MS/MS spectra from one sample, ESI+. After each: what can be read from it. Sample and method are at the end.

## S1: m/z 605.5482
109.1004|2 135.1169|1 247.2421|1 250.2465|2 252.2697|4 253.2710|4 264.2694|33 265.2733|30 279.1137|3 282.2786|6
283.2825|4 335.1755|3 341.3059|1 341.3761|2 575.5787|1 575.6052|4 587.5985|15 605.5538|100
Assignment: Best ion formula, uncertain: C39H73O4+. Another ion of the same compound would help confirm this. RT 509 s.

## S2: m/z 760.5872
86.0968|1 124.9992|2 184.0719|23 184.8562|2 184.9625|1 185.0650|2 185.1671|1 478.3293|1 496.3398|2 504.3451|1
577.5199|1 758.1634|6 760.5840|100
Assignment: Best ion formula, uncertain: C42H83NO8P+. This scan alone may not settle the call. RT 409 s.

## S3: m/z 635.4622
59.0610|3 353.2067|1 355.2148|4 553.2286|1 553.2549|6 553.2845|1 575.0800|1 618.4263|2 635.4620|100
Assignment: Best ion formula, uncertain: C36H68KO6+. Another ion of the same compound would help confirm this. RT 180 s.

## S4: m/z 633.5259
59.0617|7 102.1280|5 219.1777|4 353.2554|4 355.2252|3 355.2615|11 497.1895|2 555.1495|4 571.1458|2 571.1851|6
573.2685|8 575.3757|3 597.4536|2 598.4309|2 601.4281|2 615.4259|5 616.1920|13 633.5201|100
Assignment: Small ions: 102.1280 C6H16N+. Formula: undetermined. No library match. RT 203 s.

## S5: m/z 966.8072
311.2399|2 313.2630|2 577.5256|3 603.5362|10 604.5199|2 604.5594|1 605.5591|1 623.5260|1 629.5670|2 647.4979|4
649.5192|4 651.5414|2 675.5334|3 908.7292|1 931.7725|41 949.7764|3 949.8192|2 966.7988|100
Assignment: Best ion formula, uncertain: C61H106NO7+. What was isolated is the M+2 isotope of that ion. RT 569 s.

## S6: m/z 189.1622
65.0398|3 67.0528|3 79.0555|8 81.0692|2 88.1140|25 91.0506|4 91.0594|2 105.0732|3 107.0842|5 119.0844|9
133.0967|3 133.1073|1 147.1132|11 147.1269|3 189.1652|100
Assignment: Small ions: 81.0692 C6H9+. Formula: undetermined. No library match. RT 643 s.

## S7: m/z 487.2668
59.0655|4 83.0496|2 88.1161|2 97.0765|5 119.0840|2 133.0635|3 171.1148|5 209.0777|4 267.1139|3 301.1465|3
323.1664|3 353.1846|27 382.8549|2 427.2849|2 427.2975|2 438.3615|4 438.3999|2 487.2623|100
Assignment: Small ions: 97.0765 C5H9N2+, 83.0496 C5H7O+. Formula: undetermined. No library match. RT 264 s.

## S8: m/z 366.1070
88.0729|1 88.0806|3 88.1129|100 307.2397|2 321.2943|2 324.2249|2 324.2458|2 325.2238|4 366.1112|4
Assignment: Small ions: 88.1129 C5H14N+. Formula candidates: C18H25BrNO2+ (score 0.26, explains 49%). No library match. RT 196 s.

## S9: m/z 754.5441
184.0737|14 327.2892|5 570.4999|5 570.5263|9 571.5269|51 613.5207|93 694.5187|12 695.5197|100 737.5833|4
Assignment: Composition C42H77NO8P+; not identified further. (p = 0.99). RT 399 s.
Peak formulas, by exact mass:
  694.5187 = C40H73NO6P+
  613.5207 = C40H69O4+
  570.5263 = C38H68NO2+
  570.4999 = C34H69NO3P+
  327.2892 = C20H39O3+
  184.0737 = C5H15NO4P+

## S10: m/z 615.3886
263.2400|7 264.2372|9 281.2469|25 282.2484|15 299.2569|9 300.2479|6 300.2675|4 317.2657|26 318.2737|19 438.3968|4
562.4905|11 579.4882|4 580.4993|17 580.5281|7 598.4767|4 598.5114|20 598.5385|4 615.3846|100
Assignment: Composition C34H56NaO8+; not identified further. Another ion of the same compound would help confirm this. RT 183 s.

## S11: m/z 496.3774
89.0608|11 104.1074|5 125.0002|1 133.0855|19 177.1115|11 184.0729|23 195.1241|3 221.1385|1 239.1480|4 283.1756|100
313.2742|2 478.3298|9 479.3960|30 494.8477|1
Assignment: Best ion formula, uncertain: C25H55NO6P+. RT 144 s.

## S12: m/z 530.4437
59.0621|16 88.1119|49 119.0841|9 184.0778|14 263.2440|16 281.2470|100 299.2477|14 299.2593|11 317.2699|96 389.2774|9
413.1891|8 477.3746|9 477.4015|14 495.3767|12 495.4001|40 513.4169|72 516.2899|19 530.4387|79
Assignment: Best ion formula, uncertain: C30H60NO6+. (p = 0.77). RT 74 s.
Peak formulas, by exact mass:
  530.4387 = C30H60NO6+ precursor
  513.4169 = C30H57O6+
  317.2699 = C18H37O4+
  299.2593 = C18H35O3+
  281.2470 = C18H33O2+

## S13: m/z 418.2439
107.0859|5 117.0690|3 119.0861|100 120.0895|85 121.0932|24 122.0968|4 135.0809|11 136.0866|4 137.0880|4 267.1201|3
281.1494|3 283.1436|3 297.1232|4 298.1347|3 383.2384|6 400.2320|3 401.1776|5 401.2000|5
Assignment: Tentatively (AA-BD)2 cylic, O=C1CCCCC(=O)OCCCCOC(=O)CCCCC(=O)OCCCCO1 (C20H32O8, [M+NH4]+). This scan alone may not settle the call. (p = 0.63). RT 38 s.
Chance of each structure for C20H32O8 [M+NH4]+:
  (AA-BD)2 cylic, O=C1CCCCC(=O)OCCCCOC(=O)CCCCC(=O)OCCCCO1: 0.63
  none of these: 0.37
Peak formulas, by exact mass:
  135.0809 = C9H11O+
  119.0861 = C9H11+
  107.0859 = C8H11+

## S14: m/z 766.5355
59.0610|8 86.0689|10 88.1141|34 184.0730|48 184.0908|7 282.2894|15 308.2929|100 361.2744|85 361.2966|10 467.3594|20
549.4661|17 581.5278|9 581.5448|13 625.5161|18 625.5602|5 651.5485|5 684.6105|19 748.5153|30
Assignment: Best ion formula, uncertain: C41H78NNaO8P+. (p = 0.58). RT 520 s.
Peak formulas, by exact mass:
  625.5161 = C39H70NaO4+
  361.2966 = C20H41O5+
  361.2744 = C23H37O3+
  308.2929 = C18H39NNaO+

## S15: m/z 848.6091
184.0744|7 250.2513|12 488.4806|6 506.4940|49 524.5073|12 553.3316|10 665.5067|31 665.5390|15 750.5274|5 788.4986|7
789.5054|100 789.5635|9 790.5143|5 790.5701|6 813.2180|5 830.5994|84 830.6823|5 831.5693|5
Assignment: Composition C45H86NO13+; not identified further. (p = 0.99). RT 337 s.
Peak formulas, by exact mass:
  830.5994 = C45H84NO12+
  790.5701 = C42H80NO12+
  506.4940 = C33H64NO2+
  488.4806 = C33H62NO+

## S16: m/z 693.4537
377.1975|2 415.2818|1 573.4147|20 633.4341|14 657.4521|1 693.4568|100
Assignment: Best ion formula, uncertain: C34H70KO11+. Another ion of the same compound would help confirm this. (p = 0.57). RT 135 s.
Peak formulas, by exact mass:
  693.4568 = C34H70KO11+ precursor
  633.4341 = C32H66KO9+
  573.4147 = C30H62KO7+

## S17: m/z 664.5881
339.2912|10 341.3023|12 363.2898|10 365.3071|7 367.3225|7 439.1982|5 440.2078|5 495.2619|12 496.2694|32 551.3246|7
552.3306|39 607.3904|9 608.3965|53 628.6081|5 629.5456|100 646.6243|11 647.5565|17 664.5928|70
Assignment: Composition C41H78NO5+; not identified further. This scan alone may not settle the call. RT 497 s.

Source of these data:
Sample: run type: pooled QC
Dataset: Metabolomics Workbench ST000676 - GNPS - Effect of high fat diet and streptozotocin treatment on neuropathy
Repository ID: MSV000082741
